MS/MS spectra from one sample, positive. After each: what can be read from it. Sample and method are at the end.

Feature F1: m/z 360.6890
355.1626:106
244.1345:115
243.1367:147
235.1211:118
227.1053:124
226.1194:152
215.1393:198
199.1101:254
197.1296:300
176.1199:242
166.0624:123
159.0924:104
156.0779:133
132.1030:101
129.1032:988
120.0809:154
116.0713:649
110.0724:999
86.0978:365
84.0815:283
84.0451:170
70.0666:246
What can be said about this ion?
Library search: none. Formula: undetermined. Low-mass fragments fit 159.0924 C10H11N2+, 156.0779 C6H10N3O2+, 132.1030 C6H14NO2+, 129.1032 C6H13N2O+, 116.0713 C5H10NO2+, 84.0815 C5H10N+, 84.0451 C4H6NO+. Commonly read as 84.0815 (lysine or pipecolate immonium), 84.0451 (glutamate or glutamine fragment), though other structures fit. tR 2.1 min.

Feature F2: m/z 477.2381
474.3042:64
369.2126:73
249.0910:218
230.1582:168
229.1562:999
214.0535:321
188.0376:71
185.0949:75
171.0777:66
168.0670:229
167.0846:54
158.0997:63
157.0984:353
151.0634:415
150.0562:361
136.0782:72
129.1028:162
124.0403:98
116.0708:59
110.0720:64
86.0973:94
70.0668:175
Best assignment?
Ion C20H37N4O7S+, likely [M+H]+ of C20H36N4O7S; structure open. Confidence 0.85. tR 1.9 min.
Peaks:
- 86.0973 = C5H12N+
- 110.0720 = C5H8N3+
- 116.0708 = C5H10NO2+
- 124.0403 = C6H6NO2+
- 129.1028 = C6H13N2O+
- 150.0562 = C8H8NO2+
- 157.0984 = C7H13N2O2+
- 168.0670 = C8H10NO3+
- 171.0777 = C7H11N2O3+
- 229.1562 = C11H21N2O3+
- 249.0910 = C15H11N3O+•

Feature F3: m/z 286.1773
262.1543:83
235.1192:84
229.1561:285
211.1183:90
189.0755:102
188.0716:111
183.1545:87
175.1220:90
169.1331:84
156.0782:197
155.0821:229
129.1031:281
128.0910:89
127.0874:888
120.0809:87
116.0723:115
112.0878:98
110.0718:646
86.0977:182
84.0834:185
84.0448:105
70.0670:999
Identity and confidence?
Best ion formula, uncertain: C13H24N3O4+. Confidence 0.52. tR 1.3 min.
Structure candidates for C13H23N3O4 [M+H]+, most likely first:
- Gly-Pro-Ile, CCC(C)C(NC(=O)C1CCCN1C(=O)CN)C(=O)O (21%)
- Gly-Pro-Leu, CC(C)CC(NC(=O)C1CCCN1C(=O)CN)C(=O)O (5%)
- CC=C(NC(=O)C(C)N)C(=O)NC(C(=O)O)C(C)CC (in silico) (3%)
- something else (71%)
Peaks:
- 84.0448 = C4H6NO+
- 86.0977 = C5H12N+
- 110.0718 = C5H8N3+
- 112.0878 = C5H10N3+
- 116.0723 = C5H10NO2+
- 120.0809 = C8H10N+
- 127.0874 = C6H11N2O+
- 129.1031 = C6H13N2O+
- 155.0821 = C7H11N2O2+
- 156.0782 = C6H10N3O2+
- 229.1561 = C11H21N2O3+

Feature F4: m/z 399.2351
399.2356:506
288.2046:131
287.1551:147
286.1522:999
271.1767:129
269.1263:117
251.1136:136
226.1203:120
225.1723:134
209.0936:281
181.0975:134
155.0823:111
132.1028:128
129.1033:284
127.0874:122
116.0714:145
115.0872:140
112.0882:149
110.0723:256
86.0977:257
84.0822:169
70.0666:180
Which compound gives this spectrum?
Ion C17H31N6O5+, likely [M+H]+ of C17H30N6O5; structure open. Confidence 0.75. tR 2.2 min.
Peaks:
- 70.0666 = C4H8N+
- 84.0822 = C5H10N+
- 86.0977 = C5H12N+
- 110.0723 = C5H8N3+
- 112.0882 = C5H10N3+
- 115.0872 = C5H11N2O+
- 116.0714 = C5H10NO2+
- 127.0874 = C6H11N2O+
- 129.1033 = C6H13N2O+
- 132.1028 = C6H14NO2+
- 155.0823 = C7H11N2O2+
- 181.0975 = C9H13N2O2+
- 209.0936 = C10H13N2O3+
- 225.1723 = C11H21N4O+
- 226.1203 = C10H16N3O3+
- 269.1263 = C11H17N4O4+
- 286.1522 = C11H20N5O4+
- 288.2046 = C12H26N5O3+
- 399.2356 = C17H31N6O5+ (precursor)

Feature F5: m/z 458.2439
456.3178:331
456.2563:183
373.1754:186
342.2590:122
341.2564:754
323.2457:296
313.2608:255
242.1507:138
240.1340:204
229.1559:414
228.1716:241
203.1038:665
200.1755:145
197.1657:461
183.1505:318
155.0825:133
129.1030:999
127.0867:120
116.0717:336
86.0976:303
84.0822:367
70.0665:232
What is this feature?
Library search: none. Formula: undetermined. Low-mass fragments fit 155.0825 C7H11N2O2+, 129.1030 C6H13N2O+, 116.0717 C5H10NO2+, 86.0976 C5H12N+. Commonly read as 86.0976 (leucine or isoleucine immonium), though other structures fit. tR 1.8 min.

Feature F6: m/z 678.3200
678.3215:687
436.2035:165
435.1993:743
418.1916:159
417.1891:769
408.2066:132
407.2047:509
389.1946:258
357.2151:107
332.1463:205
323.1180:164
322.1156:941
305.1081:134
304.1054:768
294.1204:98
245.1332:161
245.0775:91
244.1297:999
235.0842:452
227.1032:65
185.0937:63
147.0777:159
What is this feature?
Best ion formula, uncertain: C29H44N9O10+. Confidence 0.61. tR 1.6 min.
Peaks:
- 147.0777 = C5H11N2O3+
- 185.0937 = C8H13N2O3+
- 235.0842 = C10H11N4O3+
- 244.1297 = C8H16N6O3+•
- 294.1204 = C11H20NO8+
- 407.2047 = C17H31N2O9+
- 417.1891 = C18H29N2O9+
- 678.3215 = C29H44N9O10+ (precursor)

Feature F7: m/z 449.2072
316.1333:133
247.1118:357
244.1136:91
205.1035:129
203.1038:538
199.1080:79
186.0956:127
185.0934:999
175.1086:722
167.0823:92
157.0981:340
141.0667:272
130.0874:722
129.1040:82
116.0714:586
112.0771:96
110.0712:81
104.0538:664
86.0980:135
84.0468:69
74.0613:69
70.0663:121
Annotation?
Tentatively CSCCC(NC(=O)C(NC(=O)C(N)C(C)O)C(C)O)C(=O)N1CCCC1C(=O)O or a related isomer (C18H32N4O7S, [M+H]+). Confidence 0.59. tR 1.8 min.
Structure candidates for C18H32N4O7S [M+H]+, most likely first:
- CSCCC(NC(=O)C(NC(=O)C(N)C(C)O)C(C)O)C(=O)N1CCCC1C(=O)O (59%)
- something else (41%)
Peaks:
- 70.0663 = C4H8N+
- 74.0613 = C3H8NO+
- 86.0980 = C5H12N+
- 104.0538 = C4H10NS+
- 110.0712 = C5H8N3+
- 112.0771 = C6H10NO+
- 116.0714 = C5H10NO2+
- 129.1040 = C6H13N2O+
- 130.0874 = C6H12NO2+
- 141.0667 = C6H9N2O2+
- 157.0981 = C7H13N2O2+
- 167.0823 = C8H11N2O2+
- 175.1086 = C7H15N2O3+
- 185.0934 = C8H13N2O3+
- 203.1038 = C8H15N2O4+
- 205.1035 = C16H13+

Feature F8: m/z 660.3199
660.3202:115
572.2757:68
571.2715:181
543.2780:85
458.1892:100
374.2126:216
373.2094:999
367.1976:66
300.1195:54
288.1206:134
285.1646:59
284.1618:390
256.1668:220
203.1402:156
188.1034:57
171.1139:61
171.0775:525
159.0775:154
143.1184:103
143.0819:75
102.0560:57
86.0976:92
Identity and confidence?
Best ion formula, uncertain: C27H46N7O12+. Confidence 0.52. tR 1.4 min.
Peaks:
- 86.0976 = C5H12N+
- 102.0560 = C4H8NO2+
- 143.0819 = C6H11N2O2+
- 143.1184 = C7H15N2O+
- 159.0775 = C6H11N2O3+
- 171.0775 = C7H11N2O3+
- 171.1139 = C8H15N2O2+
- 188.1034 = C7H14N3O3+
- 203.1402 = C9H19N2O3+
- 256.1668 = C12H22N3O3+
- 284.1618 = C13H22N3O4+
- 288.1206 = C11H18N3O6+
- 660.3202 = C27H46N7O12+ (precursor)

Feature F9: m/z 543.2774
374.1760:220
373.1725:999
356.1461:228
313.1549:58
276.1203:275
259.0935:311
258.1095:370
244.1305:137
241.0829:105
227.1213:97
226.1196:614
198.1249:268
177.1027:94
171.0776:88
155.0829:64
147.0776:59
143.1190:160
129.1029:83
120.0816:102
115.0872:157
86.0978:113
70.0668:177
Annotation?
Ion C23H39N6O9+, likely [M+H]+ of C23H38N6O9; structure open. Confidence 0.93. tR 2.1 min.
Peaks:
- 86.0978 = C5H12N+
- 115.0872 = C5H11N2O+
- 120.0816 = C8H10N+
- 129.1029 = C6H13N2O+
- 143.1190 = C7H15N2O+
- 147.0776 = C5H11N2O3+
- 155.0829 = C7H11N2O2+
- 171.0776 = C7H11N2O3+
- 177.1027 = C10H13N2O+
- 198.1249 = C9H16N3O2+
- 226.1196 = C10H16N3O3+
- 241.0829 = C10H13N2O5+
- 244.1305 = C10H18N3O4+
- 258.1095 = C10H16N3O5+
- 259.0935 = C10H15N2O6+
- 276.1203 = C10H18N3O6+
- 356.1461 = C13H20N6O6+•

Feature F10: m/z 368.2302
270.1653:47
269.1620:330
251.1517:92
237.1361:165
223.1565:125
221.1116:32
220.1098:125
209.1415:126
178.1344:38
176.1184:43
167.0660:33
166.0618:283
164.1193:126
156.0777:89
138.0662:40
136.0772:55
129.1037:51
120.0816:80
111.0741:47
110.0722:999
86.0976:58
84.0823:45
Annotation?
Tentatively CC(C)CC(NC(=O)C(Cc1cnc[nH]1)NC(=O)C(N)C(C)C)C(=O)O or a related isomer (C17H29N5O4, [M+H]+). Class: Polypeptides. Confidence 0.52. tR 1.3 min.
Structure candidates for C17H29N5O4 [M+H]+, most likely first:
- CCC(C)C(NC(=O)C(Cc1cnc[nH]1)NC(=O)C(N)C(C)C)C(=O)O (12%)
- CC(C)CC(NC(=O)C(Cc1cnc[nH]1)NC(=O)C(N)C(C)C)C(=O)O (12%)
- something else (76%)
Peaks:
- 84.0823 = C5H10N+
- 86.0976 = C5H12N+
- 110.0722 = C5H8N3+
- 120.0816 = C8H10N+
- 129.1037 = C6H13N2O+
- 136.0772 = C8H10NO+
- 138.0662 = C6H8N3O+
- 156.0777 = C6H10N3O2+
- 164.1193 = C9H14N3+
- 166.0618 = C7H8N3O2+
- 209.1415 = C10H17N4O+
- 220.1098 = C11H14N3O2+
- 223.1565 = C11H19N4O+
- 237.1361 = C11H17N4O2+
- 251.1517 = C12H19N4O2+
- 269.1620 = C12H21N4O3+

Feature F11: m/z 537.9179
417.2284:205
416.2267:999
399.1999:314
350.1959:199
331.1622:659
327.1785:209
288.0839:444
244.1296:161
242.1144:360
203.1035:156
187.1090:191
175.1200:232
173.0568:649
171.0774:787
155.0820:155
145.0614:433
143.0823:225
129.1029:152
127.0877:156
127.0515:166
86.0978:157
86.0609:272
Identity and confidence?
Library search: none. Formula: undetermined. Low-mass fragments fit 173.0568 C6H9N2O4+, 171.0774 C7H11N2O3+, 145.0614 C5H9N2O3+, 143.0823 C6H11N2O2+, 129.1029 C6H13N2O+, 127.0877 C6H11N2O+, 127.0515 C5H7N2O2+, 86.0609 C4H8NO+. tR 2.2 min.

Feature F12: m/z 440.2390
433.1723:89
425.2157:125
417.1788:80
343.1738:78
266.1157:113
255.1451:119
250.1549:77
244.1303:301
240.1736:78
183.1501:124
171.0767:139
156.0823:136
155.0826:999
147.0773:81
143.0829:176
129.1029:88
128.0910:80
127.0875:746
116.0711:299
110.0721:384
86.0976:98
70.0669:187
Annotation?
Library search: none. Formula: undetermined. Low-mass fragments fit 156.0823 C11H10N+, 155.0826 C7H11N2O2+, 147.0773 C5H11N2O3+, 143.0829 C6H11N2O2+, 129.1029 C6H13N2O+, 127.0875 C6H11N2O+, 116.0711 C5H10NO2+, 110.0721 C5H8N3+, 86.0976 C5H12N+. Commonly read as 110.0721 (histidine immonium), though other structures fit. tR 1.7 min.

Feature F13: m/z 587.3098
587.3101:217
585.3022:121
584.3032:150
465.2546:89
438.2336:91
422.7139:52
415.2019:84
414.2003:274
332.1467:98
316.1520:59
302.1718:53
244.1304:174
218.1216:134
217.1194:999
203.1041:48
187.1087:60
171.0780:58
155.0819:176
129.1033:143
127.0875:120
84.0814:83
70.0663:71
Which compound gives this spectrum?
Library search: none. Formula: undetermined. Low-mass fragments fit 171.0780 C7H11N2O3+, 129.1033 C6H13N2O+, 127.0875 C6H11N2O+, 84.0814 C5H10N+, 70.0663 C4H8N+. tR 1.8 min.

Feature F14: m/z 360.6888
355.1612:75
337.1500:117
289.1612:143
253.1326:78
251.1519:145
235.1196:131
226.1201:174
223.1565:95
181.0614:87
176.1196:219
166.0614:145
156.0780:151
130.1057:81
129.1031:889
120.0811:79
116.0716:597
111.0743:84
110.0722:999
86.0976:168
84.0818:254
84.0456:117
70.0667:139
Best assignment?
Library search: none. Formula: undetermined. Low-mass fragments fit 156.0780 C6H10N3O2+, 129.1031 C6H13N2O+, 120.0811 C8H10N+, 116.0716 C5H10NO2+, 110.0722 C5H8N3+, 86.0976 C5H12N+, 84.0818 C5H10N+. Commonly read as 110.0722 (histidine immonium), 86.0976 (leucine or isoleucine immonium), 84.0818 (lysine or pipecolate immonium), though other structures fit. tR 1.5 min.

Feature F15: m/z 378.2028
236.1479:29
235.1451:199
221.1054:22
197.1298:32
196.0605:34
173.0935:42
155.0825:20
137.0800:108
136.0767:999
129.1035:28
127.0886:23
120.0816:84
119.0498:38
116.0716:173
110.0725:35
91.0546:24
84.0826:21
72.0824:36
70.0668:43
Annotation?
[M+H]+ of C19H27N3O5; probably Tyr-Val-Pro, CC(C)C(NC(=O)C(N)Cc1ccc(O)cc1)C(=O)N1CCCC1C(=O)O or a near isomer. Confidence 0.78. tR 1.7 min.
Structure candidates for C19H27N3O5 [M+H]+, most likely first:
- Tyr-Val-Pro, CC(C)C(NC(=O)C(N)Cc1ccc(O)cc1)C(=O)N1CCCC1C(=O)O (78%)
- something else (22%)
Peaks:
- 116.0716 = C5H10NO2+
- 120.0816 = C8H10N+
- 136.0767 = C8H10NO+
- 173.0935 = C7H13N2O3+
- 235.1451 = C13H19N2O2+

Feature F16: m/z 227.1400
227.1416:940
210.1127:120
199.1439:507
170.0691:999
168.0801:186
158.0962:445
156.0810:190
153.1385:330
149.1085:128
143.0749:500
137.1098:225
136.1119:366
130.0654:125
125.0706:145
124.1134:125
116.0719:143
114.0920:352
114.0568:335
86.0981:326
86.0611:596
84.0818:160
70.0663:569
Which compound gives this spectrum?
Tentatively cyclo(L-Leu-L-4-Hyp), CC(C)CC1NC(=O)C2CC(O)CN2C1=O or a related isomer (C11H18N2O3, [M+H]+). This scan alone may not settle the call. Confidence 0.52. tR 1.8 min.
Structure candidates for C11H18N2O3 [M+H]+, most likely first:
- cyclo(L-Leu-L-4-Hyp), CC(C)CC1NC(=O)C2CC(O)CN2C1=O (22%)
- cyclo(2-Hydroxy-Pro-Leu), CC(C)CC1NC(=O)C2(O)CCCN2C1=O (19%)
- Staphyloamide A, CCC(C)C1NC(=O)C2(O)CCCN2C1=O (9%)
- CCC(C)C1NC(=O)C2CC(O)CN2C1=O (3%)
- something else (47%)
Peaks:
- 70.0663 = C4H8N+
- 84.0818 = C5H10N+
- 86.0611 = C4H8NO+
- 114.0920 = C6H12NO+
- 116.0719 = C5H10NO2+
- 124.1134 = C8H14N+
- 130.0654 = C9H8N+
- 143.0749 = C10H9N+•
- 149.1085 = C9H13N2+
- 156.0810 = C11H10N+
- 168.0801 = C9H12O3+•
- 170.0691 = C7H10N2O3+•
- 227.1416 = C11H19N2O3+ (precursor)

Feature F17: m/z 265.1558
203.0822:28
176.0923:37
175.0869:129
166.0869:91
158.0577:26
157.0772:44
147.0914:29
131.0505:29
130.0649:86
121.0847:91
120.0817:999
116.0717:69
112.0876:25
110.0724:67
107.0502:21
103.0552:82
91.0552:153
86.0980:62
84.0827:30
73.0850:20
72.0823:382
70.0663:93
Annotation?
Ion C14H21N2O3+, likely [M+H]+ of C14H20N2O3; structure open. This scan alone may not settle the call. Confidence 0.86. tR 2.0 min.
Structure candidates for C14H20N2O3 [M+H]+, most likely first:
- Valylphenylalanine, CC(C)C(N)C(=O)NC(Cc1ccccc1)C(=O)O (12%)
- something else (88%)
Peaks:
- 70.0663 = C4H8N+
- 72.0823 = C4H10N+
- 86.0980 = C5H12N+
- 91.0552 = C7H7+
- 103.0552 = C8H7+
- 116.0717 = C5H10NO2+
- 120.0817 = C8H10N+
- 166.0869 = C9H12NO2+
- 175.0869 = C10H11N2O+

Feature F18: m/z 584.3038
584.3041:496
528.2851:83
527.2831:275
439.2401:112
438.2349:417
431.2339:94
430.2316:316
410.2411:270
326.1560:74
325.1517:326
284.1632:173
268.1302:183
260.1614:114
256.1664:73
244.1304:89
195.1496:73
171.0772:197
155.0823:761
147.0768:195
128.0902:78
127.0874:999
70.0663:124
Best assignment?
Ion C25H42N7O9+, likely [M+H]+ of C25H41N7O9; structure open. Confidence 0.81. tR 1.5 min.
Peaks:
- 70.0663 = C4H8N+
- 127.0874 = C6H11N2O+
- 147.0768 = C5H11N2O3+
- 155.0823 = C7H11N2O2+
- 171.0772 = C7H11N2O3+
- 244.1304 = C10H18N3O4+
- 260.1614 = C11H22N3O4+
- 268.1302 = C12H18N3O4+
- 430.2316 = C18H32N5O7+
- 438.2349 = C15H32N7O8+
- 584.3041 = C25H42N7O9+ (precursor)

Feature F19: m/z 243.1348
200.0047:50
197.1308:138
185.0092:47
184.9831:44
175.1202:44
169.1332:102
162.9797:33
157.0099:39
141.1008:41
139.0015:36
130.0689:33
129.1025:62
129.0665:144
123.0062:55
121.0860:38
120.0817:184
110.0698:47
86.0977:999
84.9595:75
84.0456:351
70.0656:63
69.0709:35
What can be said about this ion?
Best ion formula, uncertain: C11H19N2O4+. Confidence 0.90. tR 2.1 min.
Peaks:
- 70.0656 = C4H8N+
- 84.0456 = C4H6NO+
- 86.0977 = C5H12N+
- 120.0817 = C8H10N+
- 129.0665 = C5H9N2O2+
- 129.1025 = C6H13N2O+
- 197.1308 = C10H17N2O2+

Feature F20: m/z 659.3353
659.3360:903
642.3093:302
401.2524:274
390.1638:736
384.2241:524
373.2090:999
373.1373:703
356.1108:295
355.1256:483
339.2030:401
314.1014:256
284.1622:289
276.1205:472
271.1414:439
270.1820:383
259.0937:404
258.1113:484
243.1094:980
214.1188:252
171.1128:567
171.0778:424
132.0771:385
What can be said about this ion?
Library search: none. Formula: undetermined. Mass differences fit NH3 to 642.3093. Low-mass fragments fit 171.0778 C7H11N2O3+. tR 1.8 min.

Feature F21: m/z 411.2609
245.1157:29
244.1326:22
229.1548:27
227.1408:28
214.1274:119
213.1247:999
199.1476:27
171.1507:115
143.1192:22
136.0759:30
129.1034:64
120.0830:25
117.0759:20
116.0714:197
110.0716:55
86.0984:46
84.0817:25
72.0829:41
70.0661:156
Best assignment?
[M+H]+ of C20H34N4O5; probably CC(C)C(N)C(=O)NC(C(=O)N1CCCC1C(=O)N1CCCC1C(=O)O)C(C)C or a near isomer. Class: Polypeptides. Confidence 0.73. tR 2.0 min.
Structure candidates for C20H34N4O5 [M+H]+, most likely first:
- CC(C)C(N)C(=O)NC(C(=O)N1CCCC1C(=O)N1CCCC1C(=O)O)C(C)C (73%)
- something else (27%)
Peaks:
- 70.0661 = C4H8N+
- 110.0716 = C5H8N3+
- 116.0714 = C5H10NO2+
- 129.1034 = C6H13N2O+
- 171.1507 = C9H19N2O+
- 213.1247 = C10H17N2O3+

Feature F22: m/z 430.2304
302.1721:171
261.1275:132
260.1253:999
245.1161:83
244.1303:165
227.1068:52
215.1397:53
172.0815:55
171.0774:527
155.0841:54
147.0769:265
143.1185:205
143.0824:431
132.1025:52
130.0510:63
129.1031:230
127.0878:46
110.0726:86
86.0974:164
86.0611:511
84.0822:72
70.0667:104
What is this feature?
Ion C18H32N5O7+, likely [M+H]+ of C18H31N5O7; structure open. This scan alone may not settle the call. Confidence 0.89. tR 1.4 min.
Peaks:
- 84.0822 = C5H10N+
- 86.0611 = C4H8NO+
- 86.0974 = C5H12N+
- 110.0726 = C5H8N3+
- 127.0878 = C6H11N2O+
- 129.1031 = C6H13N2O+
- 130.0510 = C5H8NO3+
- 132.1025 = C6H14NO2+
- 143.0824 = C6H11N2O2+
- 143.1185 = C7H15N2O+
- 147.0769 = C5H11N2O3+
- 171.0774 = C7H11N2O3+
- 215.1397 = C10H19N2O3+
- 244.1303 = C10H18N3O4+
- 260.1253 = C10H18N3O5+
- 302.1721 = C13H24N3O5+

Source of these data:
Acquired on: impact HD
Study design: Four human gut bacteria were grown anaerobically for 48 h in diluted BHI medium, some with a mix of reference chemical compounds added. Extracts were analysed by LC-MS/MS to find microbial biotransformation of the compounds. Uninoculated medium controls are included.
Run type: medium control
Setting: anaerobic
Time: 48 h
Treatment: reference chemical compound mix
Material: culture medium
Medium: diluted BHI
Extract: methanol-water (1:1)
Title: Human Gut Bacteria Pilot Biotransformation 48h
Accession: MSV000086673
